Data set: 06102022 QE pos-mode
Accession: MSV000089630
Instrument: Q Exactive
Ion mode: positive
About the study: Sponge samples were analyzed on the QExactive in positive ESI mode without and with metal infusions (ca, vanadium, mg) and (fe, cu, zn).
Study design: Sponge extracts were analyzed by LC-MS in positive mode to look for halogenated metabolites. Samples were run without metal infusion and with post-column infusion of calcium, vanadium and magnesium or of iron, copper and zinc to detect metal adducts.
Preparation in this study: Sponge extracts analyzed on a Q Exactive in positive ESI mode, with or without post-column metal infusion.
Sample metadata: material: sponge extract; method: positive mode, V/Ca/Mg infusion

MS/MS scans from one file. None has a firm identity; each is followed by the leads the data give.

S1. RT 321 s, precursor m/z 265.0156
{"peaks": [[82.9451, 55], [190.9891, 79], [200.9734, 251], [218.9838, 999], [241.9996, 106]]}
Likely metal adduct ion. Estimated probability 0.66.

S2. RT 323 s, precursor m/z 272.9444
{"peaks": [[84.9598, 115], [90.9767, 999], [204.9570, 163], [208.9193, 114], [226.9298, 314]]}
Likely inorganic or metal-containing ion. Estimated probability 0.80.

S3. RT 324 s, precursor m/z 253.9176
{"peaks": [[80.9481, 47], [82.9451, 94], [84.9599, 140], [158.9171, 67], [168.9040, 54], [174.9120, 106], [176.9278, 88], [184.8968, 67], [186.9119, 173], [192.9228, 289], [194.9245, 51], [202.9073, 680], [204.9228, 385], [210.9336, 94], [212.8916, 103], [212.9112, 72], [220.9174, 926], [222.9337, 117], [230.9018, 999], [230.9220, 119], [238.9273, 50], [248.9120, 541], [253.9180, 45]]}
Likely inorganic or metal-containing ion. Estimated probability 0.80.

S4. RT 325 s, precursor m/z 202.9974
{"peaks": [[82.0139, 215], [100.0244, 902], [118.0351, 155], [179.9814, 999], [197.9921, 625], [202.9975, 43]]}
Reads as magnesium adduct ion (MgC4H7N2O4S+). Estimated probability 0.50.

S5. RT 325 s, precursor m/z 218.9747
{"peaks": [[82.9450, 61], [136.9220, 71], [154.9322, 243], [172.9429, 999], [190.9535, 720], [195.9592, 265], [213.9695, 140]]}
Likely inorganic or metal-containing ion. Estimated probability 0.80.

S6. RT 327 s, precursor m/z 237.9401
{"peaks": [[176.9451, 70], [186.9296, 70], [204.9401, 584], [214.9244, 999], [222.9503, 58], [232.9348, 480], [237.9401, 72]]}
Likely inorganic or metal-containing ion. Estimated probability 0.80.

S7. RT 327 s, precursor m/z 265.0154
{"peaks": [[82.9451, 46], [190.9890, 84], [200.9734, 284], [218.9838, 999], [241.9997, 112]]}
Likely metal adduct ion. Estimated probability 0.66.

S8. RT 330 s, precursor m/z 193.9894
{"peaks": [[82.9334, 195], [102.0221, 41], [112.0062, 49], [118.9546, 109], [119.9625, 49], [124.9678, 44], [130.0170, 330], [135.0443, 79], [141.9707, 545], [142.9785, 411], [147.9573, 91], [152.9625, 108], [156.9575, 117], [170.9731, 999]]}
Likely inorganic or metal-containing ion. Estimated probability 0.80.

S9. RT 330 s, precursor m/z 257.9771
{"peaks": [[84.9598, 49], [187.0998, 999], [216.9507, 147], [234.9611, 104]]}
Likely inorganic or metal-containing ion. Estimated probability 0.80.

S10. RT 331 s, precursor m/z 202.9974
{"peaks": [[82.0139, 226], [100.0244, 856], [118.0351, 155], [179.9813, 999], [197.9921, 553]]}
Reads as magnesium adduct ion (MgC4H7N2O4S+). Estimated probability 0.50.

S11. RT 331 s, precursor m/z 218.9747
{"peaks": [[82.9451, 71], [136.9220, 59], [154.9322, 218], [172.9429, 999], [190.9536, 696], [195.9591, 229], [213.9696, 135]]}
Likely inorganic or metal-containing ion. Estimated probability 0.80.

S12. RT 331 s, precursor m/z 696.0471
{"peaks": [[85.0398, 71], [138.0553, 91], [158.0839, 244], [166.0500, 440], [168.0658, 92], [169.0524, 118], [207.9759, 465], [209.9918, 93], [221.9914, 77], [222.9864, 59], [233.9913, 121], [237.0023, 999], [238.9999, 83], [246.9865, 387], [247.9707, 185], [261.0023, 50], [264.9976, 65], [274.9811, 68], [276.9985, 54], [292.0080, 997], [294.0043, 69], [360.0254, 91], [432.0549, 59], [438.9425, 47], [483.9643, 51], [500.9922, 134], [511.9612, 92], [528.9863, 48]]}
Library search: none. No formula scored well. Low-mass fragments fit 168.0658 C8H10NO3+, 138.0553 C7H8NO2+, 85.0398 C3H5N2O+.

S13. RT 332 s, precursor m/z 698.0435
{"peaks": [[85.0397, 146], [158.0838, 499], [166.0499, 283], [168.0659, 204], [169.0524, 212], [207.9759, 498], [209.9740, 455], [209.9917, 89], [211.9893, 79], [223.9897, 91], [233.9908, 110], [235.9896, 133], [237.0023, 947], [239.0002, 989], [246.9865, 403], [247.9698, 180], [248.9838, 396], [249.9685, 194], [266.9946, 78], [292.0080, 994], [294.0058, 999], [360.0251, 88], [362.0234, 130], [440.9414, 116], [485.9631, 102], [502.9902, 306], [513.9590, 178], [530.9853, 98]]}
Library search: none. No formula scored well. Low-mass fragments fit 168.0659 C8H10NO3+, 85.0397 C3H5N2O+.

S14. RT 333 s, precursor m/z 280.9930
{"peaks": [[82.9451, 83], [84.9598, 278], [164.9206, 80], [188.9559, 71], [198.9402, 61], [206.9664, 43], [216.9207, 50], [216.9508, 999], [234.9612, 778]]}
Likely inorganic or metal-containing ion. Estimated probability 0.80.

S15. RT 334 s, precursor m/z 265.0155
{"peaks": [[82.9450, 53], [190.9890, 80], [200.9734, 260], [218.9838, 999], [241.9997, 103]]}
Likely metal adduct ion. Estimated probability 0.66.

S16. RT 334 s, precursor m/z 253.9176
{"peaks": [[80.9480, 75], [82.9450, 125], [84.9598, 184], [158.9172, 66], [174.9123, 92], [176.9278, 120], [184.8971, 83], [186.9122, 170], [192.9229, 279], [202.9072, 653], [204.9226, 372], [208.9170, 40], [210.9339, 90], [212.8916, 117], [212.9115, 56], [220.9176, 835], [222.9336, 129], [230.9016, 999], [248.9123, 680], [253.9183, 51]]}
Likely inorganic or metal-containing ion. Estimated probability 0.80.

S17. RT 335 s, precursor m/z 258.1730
{"peaks": [[84.9599, 108], [142.9389, 77], [187.0999, 999, "C8H16N2OP+ (C4H9N lost)"], [216.9508, 278], [234.9612, 245], [258.1732, 552, "C12H25N3OP+ (precursor)"]]}
[M+H]+ of C12H24N3OP; a weak lead is 1-dipyrrolidin-1-ylphosphorylpyrrolidine, O=P(N1CCCC1)(N1CCCC1)N1CCCC1 or something close to it. Class: Pyrrolidines. Estimated probability 0.51.
Chance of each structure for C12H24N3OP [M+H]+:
1-dipyrrolidin-1-ylphosphorylpyrrolidine, O=P(N1CCCC1)(N1CCCC1)N1CCCC1: 0.39
1-dipyrrolidin-1-ylphosphanylpyrrolidin-2-ol, OC1CCCN1P(N1CCCC1)N1CCCC1: 0.04
something else: 0.57

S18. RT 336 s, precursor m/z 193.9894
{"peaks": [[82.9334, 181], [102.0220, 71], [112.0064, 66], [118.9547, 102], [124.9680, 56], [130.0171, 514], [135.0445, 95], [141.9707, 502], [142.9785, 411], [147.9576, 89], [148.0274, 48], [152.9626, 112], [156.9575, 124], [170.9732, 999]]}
Likely inorganic or metal-containing ion. Estimated probability 0.80.

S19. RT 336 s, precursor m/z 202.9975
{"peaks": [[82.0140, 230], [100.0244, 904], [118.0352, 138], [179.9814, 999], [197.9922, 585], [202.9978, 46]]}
Reads as magnesium adduct ion (MgC4H7N2O4S+). Estimated probability 0.50.
